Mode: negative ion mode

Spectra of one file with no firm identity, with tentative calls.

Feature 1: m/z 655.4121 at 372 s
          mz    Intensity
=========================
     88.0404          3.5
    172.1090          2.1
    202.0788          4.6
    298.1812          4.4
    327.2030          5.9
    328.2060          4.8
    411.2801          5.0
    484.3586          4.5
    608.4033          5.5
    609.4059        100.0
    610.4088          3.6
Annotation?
Ion formula C32H56N5O9-; adduct and structure open. What was isolated is the M+1 isotope of that ion.

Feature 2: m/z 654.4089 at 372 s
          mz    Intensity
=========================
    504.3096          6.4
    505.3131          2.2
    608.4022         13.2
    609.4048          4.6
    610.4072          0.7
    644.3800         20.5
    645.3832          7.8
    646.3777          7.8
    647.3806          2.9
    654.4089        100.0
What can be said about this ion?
Ion formula C32H56N5O9-; adduct and structure open. This scan alone may not settle the call.

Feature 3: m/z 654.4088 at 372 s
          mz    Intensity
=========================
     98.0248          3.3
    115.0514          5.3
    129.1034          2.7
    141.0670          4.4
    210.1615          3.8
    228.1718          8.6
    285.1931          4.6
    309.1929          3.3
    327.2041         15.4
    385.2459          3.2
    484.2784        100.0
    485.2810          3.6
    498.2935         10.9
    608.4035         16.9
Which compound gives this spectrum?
Tentative composition C32H56N5O9-. Estimated probability 0.51.
Peak formulas, by exact mass: m/z 608.4035 C31H54N5O7-; m/z 498.2935 C23H40N5O7-; m/z 484.2784 C22H38N5O7-; m/z 327.2041 C15H27N4O4-; m/z 285.1931 C13H25N4O3-; m/z 228.1718 C11H22N3O2-; m/z 141.0670 C6H9N2O2-; m/z 115.0514 C4H7N2O2-

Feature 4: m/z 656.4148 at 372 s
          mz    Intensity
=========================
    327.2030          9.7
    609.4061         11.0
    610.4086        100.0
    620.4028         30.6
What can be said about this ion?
Tentative composition C32H56N5O9-. What was isolated is the M+2 isotope of that ion.

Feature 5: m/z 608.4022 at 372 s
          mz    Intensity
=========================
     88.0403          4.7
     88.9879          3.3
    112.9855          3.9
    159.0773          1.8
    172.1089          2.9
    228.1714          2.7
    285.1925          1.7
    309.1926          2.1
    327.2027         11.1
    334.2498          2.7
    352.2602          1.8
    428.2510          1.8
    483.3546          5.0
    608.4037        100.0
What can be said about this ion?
Likely formula C31H55N5O7 ([M-H]-, ion C31H54N5O7-). Likely class: Peptidomimetics. Estimated probability 0.96.
Candidates for C31H55N5O7 [M-H]-, with the chance of each: CCCCCCCCCC1CC(O)=NCC(O)=NC(C(C)C)C(O)=NC(CC(C)C)C(O)=NC(C)C(O)=NC(C)C(=O)O1 (0.06); CCCCCCCC(C)C1CC(=O)NCC(=O)NC(C(C)C)C(=O)NC(CC(C)C)C(=O)NC(C)C(=O)NC(C)C(=O)O1 (in silico) (0.04); none of these (0.90)
Peak formulas, by exact mass: m/z 608.4037 precursor; m/z 483.3546 C25H47N4O5-; m/z 428.2510 C19H34N5O6-; m/z 352.2602 C19H34N3O3-; m/z 334.2498 C19H32N3O2-; m/z 285.1925 C13H25N4O3-; m/z 228.1714 C11H22N3O2-; m/z 172.1089 C7H14N3O2-; m/z 159.0773 C6H11N2O3-; m/z 88.9879 C2HO4-; m/z 88.0403 C3H6NO2-

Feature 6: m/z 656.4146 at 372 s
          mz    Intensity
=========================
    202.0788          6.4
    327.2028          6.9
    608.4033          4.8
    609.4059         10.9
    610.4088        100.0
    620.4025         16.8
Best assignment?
Tentative composition C32H56N5O9-. What was isolated is the M+2 isotope of that ion.

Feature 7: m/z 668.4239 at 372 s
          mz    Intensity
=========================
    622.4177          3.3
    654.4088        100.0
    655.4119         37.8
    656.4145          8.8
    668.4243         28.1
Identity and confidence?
Ion formula C33H58N5O9-; adduct and structure open. This scan alone may not settle the call. Estimated probability 0.94.
Peak formulas, by exact mass: m/z 668.4243 precursor; m/z 654.4088 C32H56N5O9-

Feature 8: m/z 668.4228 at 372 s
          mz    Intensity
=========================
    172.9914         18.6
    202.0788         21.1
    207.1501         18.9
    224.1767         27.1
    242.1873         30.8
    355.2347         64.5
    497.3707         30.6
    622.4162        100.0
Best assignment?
Ion formula C33H58N5O9-; adduct and structure open. Likely class: Peptidomimetics. Estimated probability 0.99.
Peak formulas, by exact mass: m/z 242.1873 C12H24N3O2-; m/z 224.1767 C12H22N3O-; m/z 207.1501 C12H19N2O-

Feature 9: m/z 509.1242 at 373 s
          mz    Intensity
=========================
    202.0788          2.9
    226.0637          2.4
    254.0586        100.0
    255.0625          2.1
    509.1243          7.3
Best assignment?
Possibly a dimer of the ion at 254.0586. Formula candidates: C22H25N2O10S- (score 0.15, explains 100%).

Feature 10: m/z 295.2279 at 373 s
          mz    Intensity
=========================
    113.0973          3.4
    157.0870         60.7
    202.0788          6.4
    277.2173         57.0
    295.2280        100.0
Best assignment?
A weak lead: FA 18:2;O, C18H32O3, [M-H]-. Estimated probability 0.56.
Peak formulas, by exact mass: m/z 295.2280 precursor; m/z 277.2173 C18H29O2-; m/z 157.0870 C8H13O3-; m/z 113.0973 C7H13O-

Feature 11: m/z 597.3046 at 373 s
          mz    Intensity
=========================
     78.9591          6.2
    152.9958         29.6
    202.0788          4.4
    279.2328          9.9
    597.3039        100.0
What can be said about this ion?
Likely the lipid LPI 18:1 (C27H51O12P, [M-H]-). Estimated probability 0.71.
Peak formulas, by exact mass: m/z 597.3039 precursor; m/z 279.2328 C18H31O2-; m/z 152.9958 C3H6O5P-; m/z 78.9591 O3P-

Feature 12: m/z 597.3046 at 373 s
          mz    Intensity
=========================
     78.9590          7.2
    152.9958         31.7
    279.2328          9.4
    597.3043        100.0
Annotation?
Likely the lipid LPI 18:1 (C27H51O12P, [M-H]-). Estimated probability 0.72.
Peak formulas, by exact mass: m/z 597.3043 precursor; m/z 279.2328 C18H31O2-; m/z 152.9958 C3H6O5P-; m/z 78.9590 O3P-

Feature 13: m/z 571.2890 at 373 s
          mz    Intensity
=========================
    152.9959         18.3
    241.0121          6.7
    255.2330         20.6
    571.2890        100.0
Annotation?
A weak lead: LPI 16:0, C25H49O12P, [M-H]-. Estimated probability 0.57.
Peak formulas, by exact mass: m/z 571.2890 precursor; m/z 255.2330 C16H31O2-; m/z 241.0121 C6H10O8P-; m/z 152.9959 C3H6O5P-

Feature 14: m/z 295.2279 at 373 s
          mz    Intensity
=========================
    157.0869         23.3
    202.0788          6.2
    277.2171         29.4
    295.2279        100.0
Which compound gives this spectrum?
A weak lead: FA 18:2;O, C18H32O3, [M-H]-. Estimated probability 0.52.
Peak formulas, by exact mass: m/z 295.2279 precursor; m/z 277.2171 C18H29O2-; m/z 157.0869 C8H13O3-

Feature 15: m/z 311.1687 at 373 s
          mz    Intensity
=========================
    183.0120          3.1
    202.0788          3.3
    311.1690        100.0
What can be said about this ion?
Likely formula C17H28O3S ([M-H]-, ion C17H27O3S-).
